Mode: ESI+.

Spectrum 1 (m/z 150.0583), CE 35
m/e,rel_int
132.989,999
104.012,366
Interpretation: The ion is C5H12NO2S+. A better scan would help confirm this. Some main peaks are unassigned, so the spectrum may be mixed. Retention 523 s.

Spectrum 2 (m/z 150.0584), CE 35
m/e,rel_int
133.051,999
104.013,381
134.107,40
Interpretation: Best ion formula, uncertain: C5H12NO2S+. A better scan would help confirm this. Some main peaks are unassigned, so the spectrum may be mixed. Retention 527 s.

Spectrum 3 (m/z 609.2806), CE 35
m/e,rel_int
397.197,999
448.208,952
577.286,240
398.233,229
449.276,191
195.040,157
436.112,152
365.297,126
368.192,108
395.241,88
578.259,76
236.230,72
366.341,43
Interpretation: [M+H]+ of C33H40N2O9; best candidate, uncertain: Reserpine, COC(=O)C1C2CC3c4[nH]c5cc(OC)ccc5c4CCN3CC2CC(OC(=O)c2cc(OC)c(OC)c(OC)c2)C1OC. A better scan would help confirm this. (p = 0.53). Retention 515 s.
Assigned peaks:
  195.040 C8H7N2O4+
  365.297 C25H37N2+
  368.192 C15H30NO9+
  398.233 C24H32NO4+
Ranked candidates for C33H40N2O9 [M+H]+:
  Reserpine, COC(=O)C1C2CC3c4[nH]c5cc(OC)ccc5c4CCN3CC2CC(OC(=O)c2cc(OC)c(OC)c(OC)c2)C1OC, p=0.53
  Methoserpidine, COC(=O)C1C2CC3c4[nH]c5ccc(OC)cc5c4CCN3CC2CC(OC(=O)c2cc(OC)c(OC)c(OC)c2)C1OC, p=0.18
  other, p=0.29

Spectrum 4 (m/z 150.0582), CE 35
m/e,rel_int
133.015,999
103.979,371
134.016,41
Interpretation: Best ion formula, uncertain: C5H12NO2S+. A better scan would help confirm this. Some main peaks are unassigned, so the spectrum may be mixed. Retention 536 s.

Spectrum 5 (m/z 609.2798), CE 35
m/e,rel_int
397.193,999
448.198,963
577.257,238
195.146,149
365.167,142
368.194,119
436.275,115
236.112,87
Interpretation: [M+H]+ of C33H40N2O9; best candidate, uncertain: Reserpine, COC(=O)C1C2CC3c4[nH]c5cc(OC)ccc5c4CCN3CC2CC(OC(=O)c2cc(OC)c(OC)c(OC)c2)C1OC. (p = 0.62). Retention 525 s.
Assigned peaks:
  236.112 C9H18NO6+
  368.194 C15H30NO9+
  448.198 C23H30NO8+
  577.257 C32H37N2O8+ (loss of CH4O)
Ranked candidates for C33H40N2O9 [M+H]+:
  Reserpine, COC(=O)C1C2CC3c4[nH]c5cc(OC)ccc5c4CCN3CC2CC(OC(=O)c2cc(OC)c(OC)c(OC)c2)C1OC, p=0.62
  Methoserpidine, COC(=O)C1C2CC3c4[nH]c5ccc(OC)cc5c4CCN3CC2CC(OC(=O)c2cc(OC)c(OC)c(OC)c2)C1OC, p=0.15
  other, p=0.23

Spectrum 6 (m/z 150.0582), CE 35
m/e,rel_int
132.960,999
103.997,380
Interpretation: Best ion formula, uncertain: C5H12NO2S+. A better scan would help confirm this. Some main peaks are unassigned, so the spectrum may be mixed. Retention 532 s.

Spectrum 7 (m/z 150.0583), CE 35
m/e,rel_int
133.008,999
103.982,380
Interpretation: The ion is C5H12NO2S+. A better scan would help confirm this. Some main peaks are unassigned, so the spectrum may be mixed. Retention 520 s.

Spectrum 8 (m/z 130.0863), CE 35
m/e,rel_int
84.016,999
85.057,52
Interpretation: Best ion formula, uncertain: C6H12NO2+. Some main peaks are unassigned, so the spectrum may be mixed. Retention 529 s.

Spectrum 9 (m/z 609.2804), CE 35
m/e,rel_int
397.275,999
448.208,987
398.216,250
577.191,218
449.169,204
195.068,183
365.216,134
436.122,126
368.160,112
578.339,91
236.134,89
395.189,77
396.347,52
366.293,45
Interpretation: Likely formula C33H40N2O9 ([M+H]+, ion C33H41N2O9+). A better scan would help confirm this. (p = 0.70). Retention 520 s.
Assigned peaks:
  365.216 C17H33O8+
  397.275 C26H37O3+
  398.216 C20H32NO7+
  449.169 C25H25N2O6+
Ranked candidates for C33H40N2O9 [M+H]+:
  Reserpine, COC(=O)C1C2CC3c4[nH]c5cc(OC)ccc5c4CCN3CC2CC(OC(=O)c2cc(OC)c(OC)c(OC)c2)C1OC, p=0.20
  Methoserpidine, COC(=O)C1C2CC3c4[nH]c5ccc(OC)cc5c4CCN3CC2CC(OC(=O)c2cc(OC)c(OC)c(OC)c2)C1OC, p=0.16
  COC(=O)C1=C(OC)C(OC(=O)c2cc(OC)c(OC)c(OC)c2)CC2CN3CCC4c5ccc(OC)cc5NC4C3CC12, p=0.04
  other, p=0.60

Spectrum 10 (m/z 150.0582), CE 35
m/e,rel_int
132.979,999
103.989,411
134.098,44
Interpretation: The ion is C5H12NO2S+. A better scan would help confirm this. Some main peaks are unassigned, so the spectrum may be mixed. Retention 524 s.

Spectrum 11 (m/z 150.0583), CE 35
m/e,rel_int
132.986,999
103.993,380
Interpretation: The ion is C5H12NO2S+. A better scan would help confirm this. Some main peaks are unassigned, so the spectrum may be mixed. Retention 526 s.

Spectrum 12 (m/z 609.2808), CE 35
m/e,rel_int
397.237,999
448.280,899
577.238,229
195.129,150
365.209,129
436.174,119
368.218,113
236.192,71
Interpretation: [M+H]+ of C33H40N2O9; best candidate, uncertain: Reserpine, COC(=O)C1C2CC3c4[nH]c5cc(OC)ccc5c4CCN3CC2CC(OC(=O)c2cc(OC)c(OC)c(OC)c2)C1OC. A better scan would help confirm this. (p = 0.52). Retention 535 s.
Assigned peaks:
  397.237 C25H33O4+
  436.174 C25H26NO6+
  448.280 C29H38NO3+
Ranked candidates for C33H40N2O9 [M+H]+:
  Reserpine, COC(=O)C1C2CC3c4[nH]c5cc(OC)ccc5c4CCN3CC2CC(OC(=O)c2cc(OC)c(OC)c(OC)c2)C1OC, p=0.52
  Methoserpidine, COC(=O)C1C2CC3c4[nH]c5ccc(OC)cc5c4CCN3CC2CC(OC(=O)c2cc(OC)c(OC)c(OC)c2)C1OC, p=0.19
  COc1ccc2c3c([nH]c2c1)C1CC2C(CC(OC(=O)c4cc(OC)c(OC)c(OC)c4)C(OC)C2OC(C)=O)CN1CC3, p=0.03
  other, p=0.26

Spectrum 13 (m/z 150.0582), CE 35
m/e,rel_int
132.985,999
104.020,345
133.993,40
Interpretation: Best ion formula, uncertain: C5H12NO2S+. A better scan would help confirm this. Some main peaks are unassigned, so the spectrum may be mixed. Retention 531 s.

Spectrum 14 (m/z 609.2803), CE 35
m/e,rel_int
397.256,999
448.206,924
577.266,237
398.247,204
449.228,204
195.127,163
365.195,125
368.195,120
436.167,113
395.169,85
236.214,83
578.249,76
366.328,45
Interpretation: Best ion formula, uncertain: C33H41N2O9+. A better scan would help confirm this. (p = 0.88). Retention 516 s.
Assigned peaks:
  395.169 C20H27O8+
  398.247 C28H32NO+
  449.228 C23H33N2O7+

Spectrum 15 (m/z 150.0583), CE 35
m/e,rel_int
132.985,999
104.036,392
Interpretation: The ion is C5H12NO2S+. A better scan would help confirm this. Some main peaks are unassigned, so the spectrum may be mixed. Retention 521 s.

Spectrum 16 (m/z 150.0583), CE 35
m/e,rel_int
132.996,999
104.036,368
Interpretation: Best ion formula, uncertain: C5H12NO2S+. A better scan would help confirm this. Some main peaks are unassigned, so the spectrum may be mixed. Retention 534 s.

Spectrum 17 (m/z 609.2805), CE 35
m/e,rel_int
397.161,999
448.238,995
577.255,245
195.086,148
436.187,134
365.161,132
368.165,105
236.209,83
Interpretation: [M+H]+ of C33H40N2O9; best candidate, uncertain: Reserpine, COC(=O)C1C2CC3c4[nH]c5cc(OC)ccc5c4CCN3CC2CC(OC(=O)c2cc(OC)c(OC)c(OC)c2)C1OC. A better scan would help confirm this. (p = 0.51). Retention 523 s.
Assigned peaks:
  195.086 C7H15O6+
  365.161 C19H25O7+
  368.165 C25H22NO2+
  577.255 C32H37N2O8+ (loss of CH4O)
Ranked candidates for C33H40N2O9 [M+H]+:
  Reserpine, COC(=O)C1C2CC3c4[nH]c5cc(OC)ccc5c4CCN3CC2CC(OC(=O)c2cc(OC)c(OC)c(OC)c2)C1OC, p=0.51
  Methoserpidine, COC(=O)C1C2CC3c4[nH]c5ccc(OC)cc5c4CCN3CC2CC(OC(=O)c2cc(OC)c(OC)c(OC)c2)C1OC, p=0.19
  COc1ccc2c3c([nH]c2c1)C1CC2C(CC(OC(=O)c4cc(OC)c(OC)c(OC)c4)C(OC)C2OC(C)=O)CN1CC3, p=0.03
  other, p=0.27

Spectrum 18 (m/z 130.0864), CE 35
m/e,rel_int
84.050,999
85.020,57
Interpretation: The ion is C6H12NO2+. Some main peaks are unassigned, so the spectrum may be mixed. Retention 528 s.

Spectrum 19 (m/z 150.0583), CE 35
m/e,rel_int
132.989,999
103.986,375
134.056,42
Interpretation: Best ion formula, uncertain: C5H12NO2S+. A better scan would help confirm this. Some main peaks are unassigned, so the spectrum may be mixed. Retention 537 s.

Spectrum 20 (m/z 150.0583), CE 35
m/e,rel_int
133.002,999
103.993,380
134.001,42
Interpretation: The ion is C5H12NO2S+. A better scan would help confirm this. Some main peaks are unassigned, so the spectrum may be mixed. Retention 529 s.

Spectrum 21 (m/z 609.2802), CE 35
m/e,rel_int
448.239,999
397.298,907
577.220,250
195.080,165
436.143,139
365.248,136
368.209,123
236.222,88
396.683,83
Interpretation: [M+H]+ of C33H40N2O9; best candidate, uncertain: Reserpine, COC(=O)C1C2CC3c4[nH]c5cc(OC)ccc5c4CCN3CC2CC(OC(=O)c2cc(OC)c(OC)c(OC)c2)C1OC. A better scan would help confirm this. (p = 0.50). Retention 518 s.
Assigned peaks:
  195.080 C14H11O+
  365.248 C25H33O2+
  368.209 C19H30NO6+
  436.143 C24H22NO7+
Ranked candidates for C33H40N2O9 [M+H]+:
  Reserpine, COC(=O)C1C2CC3c4[nH]c5cc(OC)ccc5c4CCN3CC2CC(OC(=O)c2cc(OC)c(OC)c(OC)c2)C1OC, p=0.50
  Methoserpidine, COC(=O)C1C2CC3c4[nH]c5ccc(OC)cc5c4CCN3CC2CC(OC(=O)c2cc(OC)c(OC)c(OC)c2)C1OC, p=0.22
  COc1ccc2c3c([nH]c2c1)C1CC2C(CC(OC(=O)c4cc(OC)c(OC)c(OC)c4)C(OC)C2OC(C)=O)CN1CC3, p=0.05
  other, p=0.23

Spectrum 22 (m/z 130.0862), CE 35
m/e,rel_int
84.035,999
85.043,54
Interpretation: The ion is C6H12NO2+. A better scan would help confirm this. Some main peaks are unassigned, so the spectrum may be mixed. Retention 518 s.

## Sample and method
Source given for the study: Cucurbita maxima
Instrument: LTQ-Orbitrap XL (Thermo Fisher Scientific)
Sample metadata: isolate: KDRI2022_SE67_CM0001; tissue: fruit; organism: Cucurbita maxima; treatment: raw
Project: LC-MS analysis of boiled squash
